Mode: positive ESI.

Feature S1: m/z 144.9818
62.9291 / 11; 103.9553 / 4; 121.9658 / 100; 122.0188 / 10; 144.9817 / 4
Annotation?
Reads as inorganic or metal-containing ion. tR 10.2 min.

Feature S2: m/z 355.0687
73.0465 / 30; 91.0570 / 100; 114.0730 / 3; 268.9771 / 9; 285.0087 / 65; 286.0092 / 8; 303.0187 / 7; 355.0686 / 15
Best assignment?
Reads as siloxane background ion. tR 10.3 min.

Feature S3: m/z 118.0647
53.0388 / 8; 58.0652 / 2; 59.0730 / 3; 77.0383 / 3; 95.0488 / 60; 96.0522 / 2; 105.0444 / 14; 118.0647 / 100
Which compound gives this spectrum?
Ion formula probably C8H8N+. tR 10.9 min.

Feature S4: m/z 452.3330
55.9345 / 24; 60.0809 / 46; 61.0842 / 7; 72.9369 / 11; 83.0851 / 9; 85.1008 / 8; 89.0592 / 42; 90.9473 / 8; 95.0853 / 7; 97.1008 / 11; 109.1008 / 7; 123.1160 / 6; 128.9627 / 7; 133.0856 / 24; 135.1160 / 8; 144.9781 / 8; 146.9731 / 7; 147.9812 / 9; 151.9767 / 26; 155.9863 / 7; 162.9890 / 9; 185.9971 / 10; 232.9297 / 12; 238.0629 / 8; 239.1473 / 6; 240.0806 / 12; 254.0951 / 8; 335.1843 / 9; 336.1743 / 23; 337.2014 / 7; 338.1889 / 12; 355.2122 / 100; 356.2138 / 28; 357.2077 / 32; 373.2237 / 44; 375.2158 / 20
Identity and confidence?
Low-mass fragments fit 135.1160 C10H15+, 133.0856 C6H13O3+, 123.1160 C9H15+, 109.1008 C8H13+, 97.1008 C7H13+, 95.0853 C7H11+, 89.0592 C4H9O2+, 85.1008 C6H13+, 83.0851 C6H11+, 60.0809 C3H10N+. Possible markers: 133.0856 (polyethylene glycol unit), 89.0592 (polyethylene glycol unit). tR 11.0 min.

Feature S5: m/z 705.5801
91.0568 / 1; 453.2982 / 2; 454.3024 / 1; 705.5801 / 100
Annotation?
Tentatively octadecyl 3-(3-octadecoxy-3-oxopropyl)sulfanylpropanoate, CCCCCCCCCCCCCCCCCCOC(=O)CCSCCC(=O)OCCCCCCCCCCCCCCCCCC or a related isomer (C42H82O4S, [M+Na]+). A better scan would help confirm this. tR 11.1 min.
Possible structures for C42H82O4S [M+Na]+ (probability): octadecyl 3-(3-octadecoxy-3-oxopropyl)sulfanylpropanoate, CCCCCCCCCCCCCCCCCCOC(=O)CCSCCC(=O)OCCCCCCCCCCCCCCCCCC 0.64; something else 0.36
Peak assignments: 91.0568 = C4H11S+; 453.2982 = C24H46NaO4S+; 705.5801 = C42H82NaO4S+ precursor

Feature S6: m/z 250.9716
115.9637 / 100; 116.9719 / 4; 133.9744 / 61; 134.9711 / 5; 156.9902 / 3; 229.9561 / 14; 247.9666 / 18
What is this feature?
Reads as inorganic or metal-containing ion. tR 11.1 min.

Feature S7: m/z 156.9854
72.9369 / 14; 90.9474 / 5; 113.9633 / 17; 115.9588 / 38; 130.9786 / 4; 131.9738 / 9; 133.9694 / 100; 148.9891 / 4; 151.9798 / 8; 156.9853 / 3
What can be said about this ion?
Reads as inorganic or metal-containing ion. tR 11.2 min.

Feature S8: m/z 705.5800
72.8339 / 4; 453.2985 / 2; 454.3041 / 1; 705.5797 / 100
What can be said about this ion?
Ion formula probably C42H82NaO4S+. tR 11.3 min.

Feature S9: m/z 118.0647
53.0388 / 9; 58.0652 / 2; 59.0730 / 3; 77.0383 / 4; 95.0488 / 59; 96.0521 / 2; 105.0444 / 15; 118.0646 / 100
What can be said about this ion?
Ion formula probably C8H8N+. tR 11.6 min.

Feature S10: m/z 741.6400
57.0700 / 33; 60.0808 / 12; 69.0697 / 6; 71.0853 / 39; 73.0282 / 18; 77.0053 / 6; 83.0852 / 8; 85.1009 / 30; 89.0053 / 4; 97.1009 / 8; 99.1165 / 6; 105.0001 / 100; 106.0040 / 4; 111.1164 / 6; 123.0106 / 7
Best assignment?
Low-mass fragments fit 111.1164 C8H15+, 99.1165 C7H15+, 97.1009 C7H13+, 85.1009 C6H13+, 83.0852 C6H11+, 73.0282 C3H5O2+, 71.0853 C5H11+, 69.0697 C5H9+, 60.0808 C3H10N+, 57.0700 C4H9+. tR 11.7 min.

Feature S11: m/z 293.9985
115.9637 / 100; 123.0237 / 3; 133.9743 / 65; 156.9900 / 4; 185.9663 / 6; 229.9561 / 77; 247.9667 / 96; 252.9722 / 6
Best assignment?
Reads as inorganic or metal-containing ion. tR 11.7 min.

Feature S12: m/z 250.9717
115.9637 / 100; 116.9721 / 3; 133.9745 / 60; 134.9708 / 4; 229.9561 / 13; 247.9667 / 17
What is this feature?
Reads as inorganic or metal-containing ion. tR 11.7 min.

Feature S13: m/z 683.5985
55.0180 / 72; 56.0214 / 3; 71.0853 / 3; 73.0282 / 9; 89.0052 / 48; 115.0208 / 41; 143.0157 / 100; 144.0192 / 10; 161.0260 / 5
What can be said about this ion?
Low-mass fragments fit 73.0282 C3H5O2+, 55.0180 C3H3O+. Formula candidates: C42H83O4S+ 0.10. tR 11.7 min.

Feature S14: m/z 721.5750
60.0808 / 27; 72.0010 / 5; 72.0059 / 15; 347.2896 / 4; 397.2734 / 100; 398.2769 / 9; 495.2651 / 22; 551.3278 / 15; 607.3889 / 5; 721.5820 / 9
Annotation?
Ion formula probably C42H82NaO5S+. Another ion of the same compound would help confirm this. tR 11.9 min.
Peak assignments: 397.2734 = C21H42NaO3S+; 721.5820 = C42H82NaO5S+ precursor

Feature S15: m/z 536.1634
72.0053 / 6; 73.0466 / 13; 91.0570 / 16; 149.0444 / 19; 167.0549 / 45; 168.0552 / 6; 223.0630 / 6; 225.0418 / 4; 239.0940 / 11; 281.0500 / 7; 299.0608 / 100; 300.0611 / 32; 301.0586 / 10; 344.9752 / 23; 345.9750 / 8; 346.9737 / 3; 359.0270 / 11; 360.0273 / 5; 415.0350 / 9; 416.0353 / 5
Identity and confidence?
Reads as siloxane background ion. tR 12.0 min.

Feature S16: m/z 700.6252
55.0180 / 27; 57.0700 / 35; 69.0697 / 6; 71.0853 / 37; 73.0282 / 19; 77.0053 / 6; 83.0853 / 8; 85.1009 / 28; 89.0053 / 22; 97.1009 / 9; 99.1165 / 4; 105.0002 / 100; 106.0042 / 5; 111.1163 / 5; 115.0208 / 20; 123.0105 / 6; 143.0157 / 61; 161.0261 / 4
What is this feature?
Ion formula probably C42H86NO4S+. tR 12.0 min.
Possible structures for C42H82O4S [M+NH4]+ (probability): octadecyl 3-(3-octadecoxy-3-oxopropyl)sulfanylpropanoate, CCCCCCCCCCCCCCCCCCOC(=O)CCSCCC(=O)OCCCCCCCCCCCCCCCCCC 0.22; CC(C)CCCCCCCCCCCCCCCOC(=O)CCSCCC(=O)OCCCCCCCCCCCCCCCC(C)C 0.07; CCCCCCCCC(CCCCCCCC)COC(=O)CCSCCC(=O)OCC(CCCCCCCC)CCCCCCCC 0.05; CCCCCCCCCCC(CCCCCCCC)COC(=O)CCSCCC(=O)OCC(CCCCCC)CCCCCCCC 0.03; something else 0.63
Peak assignments: 55.0180 = C3H3O+; 57.0700 = C4H9+; 69.0697 = C5H9+; 71.0853 = C5H11+; 73.0282 = C3H5O2+; 77.0053 = C2H5OS+; 83.0853 = C6H11+; 85.1009 = C6H13+; 89.0053 = C3H5OS+; 97.1009 = C7H13+; 105.0002 = C3H5O2S+; 111.1163 = C8H15+; 115.0208 = C5H7OS+; 123.0105 = C3H7O3S+; 143.0157 = C6H7O2S+; 161.0261 = C6H9O3S+

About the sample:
Mass spectrometer: Q Exactive Plus
Study design: Staphylococcus aureus lipoprotein Lpl1 from strain SA113 was digested with trypsin and the resulting lipopeptides analysed by LC-MS/MS to determine their lipid moiety structures (diacyl and triacyl).
This injection: run type: standard
Data set: Staphylococcus aureus lipopeptides
Accession: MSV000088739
